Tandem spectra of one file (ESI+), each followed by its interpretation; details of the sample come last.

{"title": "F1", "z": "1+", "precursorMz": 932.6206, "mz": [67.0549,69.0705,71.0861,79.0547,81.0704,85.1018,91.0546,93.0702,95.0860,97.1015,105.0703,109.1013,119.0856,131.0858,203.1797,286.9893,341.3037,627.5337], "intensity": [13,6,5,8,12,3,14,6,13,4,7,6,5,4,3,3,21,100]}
Small ions: 119.0856 C9H11+, 109.1013 C8H13+, 105.0703 C8H9+, 95.0860 C7H11+, 93.0702 C7H9+, 91.0546 C7H7+, 81.0704 C6H9+, 79.0547 C6H7+, 71.0861 C5H11+, 69.0705 C5H9+, 67.0549 C5H7+. Retention time: 6.7 min. CE 40.

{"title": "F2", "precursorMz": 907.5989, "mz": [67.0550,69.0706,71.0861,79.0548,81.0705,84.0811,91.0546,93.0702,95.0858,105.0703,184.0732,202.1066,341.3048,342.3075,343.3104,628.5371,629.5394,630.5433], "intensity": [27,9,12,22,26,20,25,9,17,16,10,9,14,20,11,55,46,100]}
Small ions: 105.0703 C8H9+, 95.0858 C7H11+, 93.0702 C7H9+, 91.0546 C7H7+, 84.0811 C5H10N+, 81.0705 C6H9+, 79.0548 C6H7+, 71.0861 C5H11+, 69.0706 C5H9+, 67.0550 C5H7+. Often a marker: 91.0546 (benzyl or tropylium), 84.0811 (lysine or pipecolate immonium); isomers are possible. Retention time: 6.7 min. CE 40.

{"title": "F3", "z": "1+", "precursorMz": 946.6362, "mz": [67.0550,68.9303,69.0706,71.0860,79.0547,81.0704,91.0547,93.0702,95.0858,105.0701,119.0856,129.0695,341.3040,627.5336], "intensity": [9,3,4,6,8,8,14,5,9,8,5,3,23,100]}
Small ions: 105.0701 C8H9+, 95.0858 C7H11+, 91.0547 C7H7+, 81.0704 C6H9+, 79.0547 C6H7+, 71.0860 C5H11+, 67.0550 C5H7+. Retention time: 6.7 min. CE 40.

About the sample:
Organism: Mus musculus
Acquired on: Thermo Q Exactive Plus Orbitrap
Method: positive ion mode, reversed phase C18
Time: 3 days post-surgery
Treatment: transverse aortic constriction
Material: heart
Genotype: Fgf21 floxed control (wild type)
Sample metadata: surgery: TAC
Title: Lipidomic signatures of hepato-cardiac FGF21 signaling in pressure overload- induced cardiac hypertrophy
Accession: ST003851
